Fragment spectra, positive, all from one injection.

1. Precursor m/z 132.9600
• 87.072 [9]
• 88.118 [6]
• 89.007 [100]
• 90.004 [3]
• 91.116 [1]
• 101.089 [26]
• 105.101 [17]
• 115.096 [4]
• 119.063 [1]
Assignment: Reads as inorganic or metal-containing ion. This scan alone may not settle the call. RT 9.3 min.

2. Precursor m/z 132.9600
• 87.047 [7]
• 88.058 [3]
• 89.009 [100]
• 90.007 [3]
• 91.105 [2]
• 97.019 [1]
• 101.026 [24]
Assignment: Reads as inorganic or metal-containing ion. This scan alone may not settle the call. RT 9.8 min.

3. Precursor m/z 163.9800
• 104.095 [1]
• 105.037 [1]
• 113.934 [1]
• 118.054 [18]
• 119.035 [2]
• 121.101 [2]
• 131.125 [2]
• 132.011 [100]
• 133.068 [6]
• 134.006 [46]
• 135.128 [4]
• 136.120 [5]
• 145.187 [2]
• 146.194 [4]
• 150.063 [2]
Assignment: Reads as inorganic or metal-containing ion. This scan alone may not settle the call. RT 9.2 min.

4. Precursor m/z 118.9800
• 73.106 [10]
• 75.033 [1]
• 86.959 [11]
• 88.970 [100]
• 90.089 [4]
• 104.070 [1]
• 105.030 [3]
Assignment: Reads as inorganic or metal-containing ion. This scan alone may not settle the call. RT 9.1 min.

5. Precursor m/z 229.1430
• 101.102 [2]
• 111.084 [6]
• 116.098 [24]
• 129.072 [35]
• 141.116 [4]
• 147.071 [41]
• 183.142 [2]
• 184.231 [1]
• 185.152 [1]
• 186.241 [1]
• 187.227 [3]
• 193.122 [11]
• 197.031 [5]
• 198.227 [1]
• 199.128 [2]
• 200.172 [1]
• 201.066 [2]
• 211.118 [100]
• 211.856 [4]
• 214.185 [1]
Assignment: Tentative composition C12H21O4+. This scan alone may not settle the call. Much of the strong signal is not assigned to this ion. RT 8.8 min.

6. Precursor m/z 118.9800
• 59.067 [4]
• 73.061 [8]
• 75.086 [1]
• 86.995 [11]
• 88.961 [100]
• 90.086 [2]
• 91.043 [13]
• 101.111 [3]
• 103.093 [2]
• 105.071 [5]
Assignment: Reads as inorganic or metal-containing ion. This scan alone may not settle the call. RT 8.5 min.

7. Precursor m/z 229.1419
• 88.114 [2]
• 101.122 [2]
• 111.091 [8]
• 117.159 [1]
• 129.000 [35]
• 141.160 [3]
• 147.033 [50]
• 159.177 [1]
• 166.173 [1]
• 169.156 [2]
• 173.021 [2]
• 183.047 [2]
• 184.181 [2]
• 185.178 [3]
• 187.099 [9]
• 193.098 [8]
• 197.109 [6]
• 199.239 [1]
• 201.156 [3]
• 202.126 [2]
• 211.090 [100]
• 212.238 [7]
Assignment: Tentative composition C12H21O4+. This scan alone may not settle the call. Much of the strong signal is not assigned to this ion. RT 10.5 min.

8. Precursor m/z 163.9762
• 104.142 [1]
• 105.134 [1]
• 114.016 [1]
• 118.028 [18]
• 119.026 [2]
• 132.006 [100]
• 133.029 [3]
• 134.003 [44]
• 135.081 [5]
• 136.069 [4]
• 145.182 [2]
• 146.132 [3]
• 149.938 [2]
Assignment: Reads as inorganic or metal-containing ion. This scan alone may not settle the call. RT 8.8 min.

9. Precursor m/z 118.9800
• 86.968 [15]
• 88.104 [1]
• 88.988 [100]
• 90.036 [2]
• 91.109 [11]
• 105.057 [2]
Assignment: Reads as inorganic or metal-containing ion. This scan alone may not settle the call. RT 10.0 min.

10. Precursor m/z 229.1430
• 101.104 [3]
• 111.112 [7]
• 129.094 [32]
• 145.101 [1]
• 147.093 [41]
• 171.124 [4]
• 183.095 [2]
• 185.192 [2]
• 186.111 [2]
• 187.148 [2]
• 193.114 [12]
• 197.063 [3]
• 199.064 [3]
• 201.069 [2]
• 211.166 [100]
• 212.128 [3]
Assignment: Tentative composition C12H21O4+. This scan alone may not settle the call. Much of the strong signal is not assigned to this ion. RT 8.5 min.

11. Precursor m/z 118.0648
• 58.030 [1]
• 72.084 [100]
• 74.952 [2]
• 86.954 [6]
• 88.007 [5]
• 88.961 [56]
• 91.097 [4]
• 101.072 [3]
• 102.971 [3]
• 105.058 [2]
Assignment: Tentative composition C8H8N+. This scan alone may not settle the call. Much of the strong signal is not assigned to this ion. RT 8.9 min.

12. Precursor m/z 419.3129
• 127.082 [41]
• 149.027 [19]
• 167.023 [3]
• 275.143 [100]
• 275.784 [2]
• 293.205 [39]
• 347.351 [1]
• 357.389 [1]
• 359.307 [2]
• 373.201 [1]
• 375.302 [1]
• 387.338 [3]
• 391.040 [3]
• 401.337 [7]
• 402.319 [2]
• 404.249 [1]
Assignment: Tentative composition C26H43O4+. This scan alone may not settle the call. Much of the strong signal is not assigned to this ion. RT 10.5 min.

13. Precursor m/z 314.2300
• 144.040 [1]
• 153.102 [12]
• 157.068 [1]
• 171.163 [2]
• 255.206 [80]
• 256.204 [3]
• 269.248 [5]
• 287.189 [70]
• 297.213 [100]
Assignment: Tentative composition C17H32NO4+. This scan alone may not settle the call. Much of the strong signal is not assigned to this ion. RT 10.7 min.

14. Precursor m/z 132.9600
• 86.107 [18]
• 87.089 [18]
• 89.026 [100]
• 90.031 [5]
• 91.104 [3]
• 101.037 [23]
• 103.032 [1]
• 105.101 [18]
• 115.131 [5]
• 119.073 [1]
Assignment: Reads as inorganic or metal-containing ion. This scan alone may not settle the call. RT 8.6 min.

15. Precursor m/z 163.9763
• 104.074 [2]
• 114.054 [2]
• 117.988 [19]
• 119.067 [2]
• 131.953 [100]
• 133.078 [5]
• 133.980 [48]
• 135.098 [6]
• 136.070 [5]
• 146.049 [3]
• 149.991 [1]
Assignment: Reads as inorganic or metal-containing ion. This scan alone may not settle the call. RT 9.2 min.

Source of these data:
Species: Homo sapiens
Acquired on: LTQ Orbitrap Velos (Thermo Scientific)
Preparation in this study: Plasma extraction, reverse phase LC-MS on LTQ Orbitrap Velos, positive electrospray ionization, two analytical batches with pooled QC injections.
Material: maternal plasma
Study: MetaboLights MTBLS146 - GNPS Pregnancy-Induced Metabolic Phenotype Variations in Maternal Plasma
